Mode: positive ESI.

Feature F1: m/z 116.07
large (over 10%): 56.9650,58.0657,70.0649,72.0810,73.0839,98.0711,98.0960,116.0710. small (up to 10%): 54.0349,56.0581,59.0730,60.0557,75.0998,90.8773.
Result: Fragments with one fitting formula: 72.0810 C4H10N+, 70.0649 C4H8N+. No confident formula. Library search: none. Observed at 16.8 min.

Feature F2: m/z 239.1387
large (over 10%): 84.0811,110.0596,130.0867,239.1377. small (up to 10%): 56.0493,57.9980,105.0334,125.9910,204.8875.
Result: Fragments with one fitting formula: 130.0867 C6H12NO2+, 110.0596 C6H8NO+, 84.0811 C5H10N+, 56.0493 C3H6N+. No confident formula. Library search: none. Observed at 16.5 min.

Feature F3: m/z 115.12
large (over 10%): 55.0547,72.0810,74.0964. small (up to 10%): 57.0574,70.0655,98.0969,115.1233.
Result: No confident formula. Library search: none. Observed at 16.6 min.

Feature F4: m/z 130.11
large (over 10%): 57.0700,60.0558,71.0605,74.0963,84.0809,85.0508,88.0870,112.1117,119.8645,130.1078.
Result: Fragments with one fitting formula: 88.0870 C3H10N3+, 84.0809 C5H10N+, 74.0963 C4H12N+, 71.0605 C3H7N2+, 57.0700 C4H9+. No confident formula. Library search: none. Observed at 16.8 min.

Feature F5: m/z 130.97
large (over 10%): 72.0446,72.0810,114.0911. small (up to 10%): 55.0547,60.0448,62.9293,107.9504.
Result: Likely inorganic or metal-containing ion. A better scan would help confirm this. (p = 0.78). Observed at 16.6 min.

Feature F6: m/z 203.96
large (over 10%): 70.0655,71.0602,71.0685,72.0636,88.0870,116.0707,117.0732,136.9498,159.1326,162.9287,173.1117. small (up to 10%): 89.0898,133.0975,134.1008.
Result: No confident formula. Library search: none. Observed at 16.6 min.

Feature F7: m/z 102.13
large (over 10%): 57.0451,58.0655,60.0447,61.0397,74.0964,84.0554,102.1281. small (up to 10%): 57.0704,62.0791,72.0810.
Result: Fragments with one fitting formula: 58.0655 C3H8N+, 57.0704 C4H9+. No confident formula. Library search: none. Observed at 16.7 min.

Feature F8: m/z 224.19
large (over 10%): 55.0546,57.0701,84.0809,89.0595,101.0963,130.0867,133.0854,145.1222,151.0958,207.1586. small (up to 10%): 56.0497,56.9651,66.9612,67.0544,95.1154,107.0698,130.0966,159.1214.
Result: No confident formula. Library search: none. Observed at 16.6 min.

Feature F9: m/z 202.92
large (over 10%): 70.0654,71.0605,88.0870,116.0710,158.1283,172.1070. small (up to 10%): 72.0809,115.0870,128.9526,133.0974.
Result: No confident formula. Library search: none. Observed at 16.8 min.

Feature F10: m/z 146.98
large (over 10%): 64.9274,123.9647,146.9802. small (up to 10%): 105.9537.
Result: Likely inorganic or metal-containing ion. (p = 0.80). Observed at 16.7 min.

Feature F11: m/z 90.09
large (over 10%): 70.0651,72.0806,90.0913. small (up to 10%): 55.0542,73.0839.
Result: Fragments with one fitting formula: 72.0806 C4H10N+. No confident formula. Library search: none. Observed at 16.8 min.

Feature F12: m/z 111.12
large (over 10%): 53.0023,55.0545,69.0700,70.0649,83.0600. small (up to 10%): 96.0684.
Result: No confident formula. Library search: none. Observed at 16.6 min.

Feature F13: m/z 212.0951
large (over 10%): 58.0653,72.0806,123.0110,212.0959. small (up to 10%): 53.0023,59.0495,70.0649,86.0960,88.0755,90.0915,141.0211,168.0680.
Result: Fragments with one fitting formula: 90.0915 C4H12NO+, 88.0755 C4H10NO+, 86.0960 C5H12N+, 72.0806 C4H10N+, 59.0495 C3H7O+, 58.0653 C3H8N+. No confident formula. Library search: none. Observed at 16.7 min.

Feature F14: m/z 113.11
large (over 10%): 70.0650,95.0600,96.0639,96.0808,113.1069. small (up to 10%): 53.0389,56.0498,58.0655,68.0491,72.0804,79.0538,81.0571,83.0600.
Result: No confident formula. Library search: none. Observed at 16.6 min.

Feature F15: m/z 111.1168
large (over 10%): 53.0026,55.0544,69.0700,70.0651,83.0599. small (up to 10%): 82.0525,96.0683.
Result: Fragments with one fitting formula: 69.0700 C5H9+, 55.0544 C4H7+. No confident formula. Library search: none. Observed at 16.8 min.

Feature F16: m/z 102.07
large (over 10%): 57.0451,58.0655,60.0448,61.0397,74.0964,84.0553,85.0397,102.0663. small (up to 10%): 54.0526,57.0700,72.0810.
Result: No confident formula. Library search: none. Observed at 16.7 min.

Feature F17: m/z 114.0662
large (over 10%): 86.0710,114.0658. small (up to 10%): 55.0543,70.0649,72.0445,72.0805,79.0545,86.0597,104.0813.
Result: Fragments with one fitting formula: 86.0710 C3H8N3+, 86.0597 C4H8NO+, 72.0445 C3H6NO+, 70.0649 C4H8N+, 55.0543 C4H7+. No confident formula. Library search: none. Observed at 16.6 min.

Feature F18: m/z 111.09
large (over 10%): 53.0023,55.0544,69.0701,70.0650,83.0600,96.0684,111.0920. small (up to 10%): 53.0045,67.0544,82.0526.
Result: Fragments with one fitting formula: 83.0600 C4H7N2+, 70.0650 C4H8N+, 69.0701 C5H9+, 67.0544 C5H7+, 55.0544 C4H7+. No confident formula. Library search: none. Observed at 16.6 min.

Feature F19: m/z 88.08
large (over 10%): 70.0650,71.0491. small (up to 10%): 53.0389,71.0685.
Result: No confident formula. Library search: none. Observed at 16.8 min.

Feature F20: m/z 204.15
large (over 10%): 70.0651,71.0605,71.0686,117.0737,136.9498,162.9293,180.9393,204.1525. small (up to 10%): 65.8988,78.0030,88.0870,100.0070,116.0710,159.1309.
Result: Fragments with one fitting formula: 71.0605 C3H7N2+, 70.0651 C4H8N+. No confident formula. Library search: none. Observed at 16.8 min.

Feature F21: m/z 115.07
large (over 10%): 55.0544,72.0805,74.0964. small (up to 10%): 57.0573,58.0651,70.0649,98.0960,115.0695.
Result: No confident formula. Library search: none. Observed at 16.5 min.

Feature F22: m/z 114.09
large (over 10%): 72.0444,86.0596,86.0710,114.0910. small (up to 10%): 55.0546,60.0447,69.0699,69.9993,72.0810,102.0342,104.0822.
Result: Fragments with one fitting formula: 86.0710 C3H8N3+, 86.0596 C4H8NO+, 72.0810 C4H10N+, 72.0444 C3H6NO+, 69.0699 C5H9+, 60.0447 C2H6NO+, 55.0546 C4H7+. No confident formula. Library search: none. Observed at 16.8 min.

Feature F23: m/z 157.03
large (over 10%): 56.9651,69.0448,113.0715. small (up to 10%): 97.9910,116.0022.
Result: No confident formula. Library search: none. Observed at 16.7 min.

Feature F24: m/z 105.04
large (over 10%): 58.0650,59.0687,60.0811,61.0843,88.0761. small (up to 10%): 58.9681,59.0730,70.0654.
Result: No confident formula. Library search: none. Observed at 16.7 min.

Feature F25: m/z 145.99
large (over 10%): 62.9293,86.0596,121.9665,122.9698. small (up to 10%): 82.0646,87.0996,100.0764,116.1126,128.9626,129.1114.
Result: Likely inorganic or metal-containing ion. A better scan would help confirm this. (p = 0.78). Observed at 16.5 min.

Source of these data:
Organism or sample type: Homo sapiens
MS platform: Q Exactive
Extract: chloroform/methanol/water (1:3:1)
Clinical group: resistant hypertension patients
Smoking: NonSmoker
Method: pHILIC, Q Exactive, positive mode MS/MS
Material: urine
Title: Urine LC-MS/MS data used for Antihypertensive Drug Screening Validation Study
